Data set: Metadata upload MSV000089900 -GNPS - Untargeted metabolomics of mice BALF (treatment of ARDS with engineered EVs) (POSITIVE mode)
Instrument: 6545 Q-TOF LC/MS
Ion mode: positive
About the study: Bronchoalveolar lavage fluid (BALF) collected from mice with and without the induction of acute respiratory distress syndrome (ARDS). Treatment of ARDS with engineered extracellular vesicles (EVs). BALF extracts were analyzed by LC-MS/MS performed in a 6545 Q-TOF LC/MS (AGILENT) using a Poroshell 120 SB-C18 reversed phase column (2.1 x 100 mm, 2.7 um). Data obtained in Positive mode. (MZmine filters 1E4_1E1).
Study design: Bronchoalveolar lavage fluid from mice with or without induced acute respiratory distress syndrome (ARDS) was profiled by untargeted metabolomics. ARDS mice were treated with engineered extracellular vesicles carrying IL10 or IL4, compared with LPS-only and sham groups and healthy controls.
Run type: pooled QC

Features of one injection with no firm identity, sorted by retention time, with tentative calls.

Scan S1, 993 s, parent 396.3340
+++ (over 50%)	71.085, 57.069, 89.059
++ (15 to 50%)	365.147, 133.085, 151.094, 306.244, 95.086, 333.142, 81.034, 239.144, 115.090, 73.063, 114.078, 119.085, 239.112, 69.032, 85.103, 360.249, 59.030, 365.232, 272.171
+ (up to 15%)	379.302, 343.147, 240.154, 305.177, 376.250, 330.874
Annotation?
Tentative composition C20H46NO6+.

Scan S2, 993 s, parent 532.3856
+++ (over 50%)	133.086, 57.070 [C4H9+ (piece *C(C)(C)C)], 89.059, 277.217 [C18H29O2+ (piece *CCOCCOc1ccc(C(C)(C)CC(C)(C)C)cc1)]
++ (15 to 50%)	403.232 [C20H35O8+ (piece *c1ccc(OCCOCCOCCOCCOCCOCCOCCO)cc1)], 177.113, 515.360 [C28H51O8+], 233.190 [C16H25O+ (piece *CCOc1ccc(C(C)(C)CC(C)(C)C)cc1)], 321.244, 165.091 [C10H13O2+], 87.044 [C4H7O2+], 532.389 [C28H54NO8+ (precursor)]
+ (up to 15%)	121.065 [C8H9O+], 211.135, 315.179 [C16H27O6+], 131.069 [C6H11O3+], 167.104, 131.085 [C10H11+], 259.203 [C18H27O+], 97.102 [C7H13+], 275.238 [C19H31O+], 191.104, 303.230, 209.117 [C12H17O3+], 265.161, 221.139, 113.130, 227.121
What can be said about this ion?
Likely CC(C)(C)CC(C)(C)c1ccc(OCCOCCOCCOCCOCCOCCOCCO)cc1 (C28H50O8, [M+NH4]+). Class: Benzene and substituted derivatives. Estimated probability 0.78.
Candidates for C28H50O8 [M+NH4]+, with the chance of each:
CC(C)(C)CC(C)(C)c1ccc(OCCOCCOCCOCCOCCOCCOCCO)cc1: 78%
not listed: 22%

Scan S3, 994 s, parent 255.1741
+++ (over 50%)	255.175 [C18H23O+ (precursor)], 69.071 [C5H9+]
++ (15 to 50%)	57.068 [C4H9+], 59.048 [C3H7O+], 105.070 [C8H9+], 199.110 [C14H15O+], 197.132 [C15H17+], 109.099, 95.051, 183.115 [C14H15+], 185.098, 233.072, 119.045, 119.088, 212.120, 157.101 [C12H13+], 211.149 [C16H19+], 171.119, 155.017, 93.067, 143.082, 95.084, 205.015
+ (up to 15%)	195.116 [C15H15+], 163.113, 145.020, 159.116 [C12H15+], 164.870
Which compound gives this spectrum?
Tentative composition C18H23O+. Estimated probability 0.56.

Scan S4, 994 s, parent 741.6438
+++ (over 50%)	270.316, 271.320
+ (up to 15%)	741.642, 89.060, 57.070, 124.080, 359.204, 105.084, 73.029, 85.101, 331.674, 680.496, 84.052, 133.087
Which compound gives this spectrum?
No formula scored well. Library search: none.

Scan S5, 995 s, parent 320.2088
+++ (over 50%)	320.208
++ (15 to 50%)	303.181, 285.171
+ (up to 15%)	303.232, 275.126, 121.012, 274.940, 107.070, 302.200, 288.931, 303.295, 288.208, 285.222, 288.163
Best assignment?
Neutral losses: NH3 to 303.181, H2O + NH3 to 285.171. No formula scored well. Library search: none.

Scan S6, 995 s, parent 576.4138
+++ (over 50%)	133.087 [C6H13O3+], 277.216 [C18H29O2+], 89.060 [C4H9O2+]
++ (15 to 50%)	177.111 [C8H17O4+], 87.043 [C4H7O2+], 447.263, 131.070 [C6H11O3+], 559.385 [C30H55O9+], 165.090 [C10H13O2+], 576.409 [C30H58NO9+ (precursor)], 191.107 [C12H15O2+]
+ (up to 15%)	359.209, 121.064 [C8H9O+], 57.071 [C4H9+], 221.139 [C10H21O5+], 233.186, 209.120, 275.236 [C19H31O+], 193.125, 166.087, 321.242, 403.238, 265.165 [C12H25O6+], 117.089 [C6H13O2+], 243.137 [C16H19O2+], 235.134, 303.231 [C20H31O2+], 530.346
Best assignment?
[M+NH4]+ of C30H54O9; best candidate, uncertain: Anapoe-X-114, CC(C)(C)CC(C)(C)c1ccc(OCCOCCOCCOCCOCCOCCOCCOCCO)cc1. Estimated probability 0.51.
Candidates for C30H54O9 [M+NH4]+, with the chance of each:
Anapoe-X-114, CC(C)(C)CC(C)(C)c1ccc(OCCOCCOCCOCCOCCOCCOCCOCCO)cc1: 51%
CCCCCCCCc1ccc(OCCOCCOCCOCCOCCOCCOCCOCCO)cc1: 11%
not listed: 38%

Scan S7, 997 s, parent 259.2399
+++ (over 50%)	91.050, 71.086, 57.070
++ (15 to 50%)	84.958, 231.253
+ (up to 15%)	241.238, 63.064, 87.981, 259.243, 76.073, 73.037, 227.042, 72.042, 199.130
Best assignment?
No formula scored well. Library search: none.

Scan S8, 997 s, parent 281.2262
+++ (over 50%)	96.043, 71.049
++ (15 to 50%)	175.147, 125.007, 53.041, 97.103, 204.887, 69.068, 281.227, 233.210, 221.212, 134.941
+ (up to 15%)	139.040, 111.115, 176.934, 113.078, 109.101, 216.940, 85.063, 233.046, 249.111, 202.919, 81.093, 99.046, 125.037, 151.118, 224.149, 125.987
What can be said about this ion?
No formula scored well. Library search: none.

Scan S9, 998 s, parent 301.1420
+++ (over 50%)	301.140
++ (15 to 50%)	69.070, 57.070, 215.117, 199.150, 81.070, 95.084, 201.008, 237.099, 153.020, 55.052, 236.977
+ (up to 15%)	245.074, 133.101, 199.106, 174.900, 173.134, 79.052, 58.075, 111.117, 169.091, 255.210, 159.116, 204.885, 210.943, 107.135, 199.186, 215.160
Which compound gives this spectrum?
Tentative composition C16H22NaO4+. The call may need more than this one scan.

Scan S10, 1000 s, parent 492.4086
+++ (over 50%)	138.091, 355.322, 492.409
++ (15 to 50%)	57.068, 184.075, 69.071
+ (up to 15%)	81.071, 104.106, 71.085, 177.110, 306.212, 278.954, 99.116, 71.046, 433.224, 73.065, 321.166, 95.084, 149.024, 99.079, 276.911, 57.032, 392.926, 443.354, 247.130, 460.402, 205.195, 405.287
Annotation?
Tentative formulas, best first: C30H54NO4+, score 0.24; C27H58NO4S+, score 0.23. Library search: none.

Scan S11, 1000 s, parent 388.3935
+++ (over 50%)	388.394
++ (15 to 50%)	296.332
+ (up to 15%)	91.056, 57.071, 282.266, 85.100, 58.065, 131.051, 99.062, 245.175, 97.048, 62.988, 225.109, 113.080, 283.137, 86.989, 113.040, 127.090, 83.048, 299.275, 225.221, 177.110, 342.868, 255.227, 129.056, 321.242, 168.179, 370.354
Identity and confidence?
[M]+ of C27H50N; a weak lead is N-Benzyldimethylstearyl ammonium, CCCCCCCCCCCCCCCCCC[N+](C)(C)Cc1ccccc1 or something close to it.

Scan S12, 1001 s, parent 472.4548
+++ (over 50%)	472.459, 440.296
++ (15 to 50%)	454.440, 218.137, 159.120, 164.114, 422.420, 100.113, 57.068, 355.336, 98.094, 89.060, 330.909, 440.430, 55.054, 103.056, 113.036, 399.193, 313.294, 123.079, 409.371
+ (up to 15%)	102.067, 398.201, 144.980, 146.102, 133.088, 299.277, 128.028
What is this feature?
Neutral losses: H2O to 454.440. No formula scored well. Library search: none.

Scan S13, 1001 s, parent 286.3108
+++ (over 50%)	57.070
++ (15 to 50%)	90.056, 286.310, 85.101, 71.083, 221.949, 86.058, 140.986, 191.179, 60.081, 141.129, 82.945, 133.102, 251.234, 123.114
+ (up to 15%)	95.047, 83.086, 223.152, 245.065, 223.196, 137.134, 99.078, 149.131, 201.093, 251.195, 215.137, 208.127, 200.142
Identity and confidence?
Tentative composition C18H40NO+. Much of the strong signal is not assigned to this ion.

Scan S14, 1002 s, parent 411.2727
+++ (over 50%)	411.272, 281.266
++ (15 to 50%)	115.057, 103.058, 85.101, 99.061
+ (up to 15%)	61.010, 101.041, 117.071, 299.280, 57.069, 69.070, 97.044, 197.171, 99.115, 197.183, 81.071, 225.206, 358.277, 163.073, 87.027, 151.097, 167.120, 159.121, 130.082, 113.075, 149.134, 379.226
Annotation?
No formula scored well. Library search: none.

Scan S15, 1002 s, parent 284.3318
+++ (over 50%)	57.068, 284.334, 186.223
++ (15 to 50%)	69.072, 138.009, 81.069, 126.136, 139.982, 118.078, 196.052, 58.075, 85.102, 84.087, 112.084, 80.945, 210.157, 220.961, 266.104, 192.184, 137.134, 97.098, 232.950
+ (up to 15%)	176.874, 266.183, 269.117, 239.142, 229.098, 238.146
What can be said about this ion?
No formula scored well. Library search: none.

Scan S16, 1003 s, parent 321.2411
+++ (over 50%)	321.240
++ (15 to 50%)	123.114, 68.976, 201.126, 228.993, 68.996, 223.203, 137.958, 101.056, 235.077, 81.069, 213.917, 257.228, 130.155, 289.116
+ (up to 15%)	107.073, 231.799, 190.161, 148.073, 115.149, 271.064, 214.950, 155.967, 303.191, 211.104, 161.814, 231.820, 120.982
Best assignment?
Tentative composition C18H34NaO3+. Another ion of the same compound would help confirm this.

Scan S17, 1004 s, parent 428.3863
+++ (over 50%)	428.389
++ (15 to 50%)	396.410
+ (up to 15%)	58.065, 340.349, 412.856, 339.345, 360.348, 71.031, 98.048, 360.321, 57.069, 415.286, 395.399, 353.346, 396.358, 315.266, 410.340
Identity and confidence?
Neutral losses: C5H8 to 360.321. No formula scored well. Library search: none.

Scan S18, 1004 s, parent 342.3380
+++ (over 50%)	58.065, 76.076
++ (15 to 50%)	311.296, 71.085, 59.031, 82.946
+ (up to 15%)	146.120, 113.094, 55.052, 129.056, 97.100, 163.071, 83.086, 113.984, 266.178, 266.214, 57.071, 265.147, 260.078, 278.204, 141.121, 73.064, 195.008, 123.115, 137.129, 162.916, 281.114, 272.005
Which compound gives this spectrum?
Neutral losses: CH5N to 311.296. Tentative formulas, best first: C21H44NO2+, score 0.77. The first would be C21H43NO2 as [M+H]+. Assuming C21H44NO2+: assigned ions: 311.296 C20H39O2+, 123.115 C9H15+, 97.100 C7H13+, 83.086 C6H11+, 76.076 C3H10NO+, 73.064 C4H9O+, 71.085 C5H11+, 58.065 C3H8N+. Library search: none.

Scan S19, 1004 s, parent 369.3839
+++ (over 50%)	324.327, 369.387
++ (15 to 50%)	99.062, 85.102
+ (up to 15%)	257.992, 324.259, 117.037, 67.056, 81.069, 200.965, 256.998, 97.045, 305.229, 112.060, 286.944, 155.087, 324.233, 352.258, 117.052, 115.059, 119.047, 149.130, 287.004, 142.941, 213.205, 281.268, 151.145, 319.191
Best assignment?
Tentative formulas, best first: C23H49N2O+, score 0.08. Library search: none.
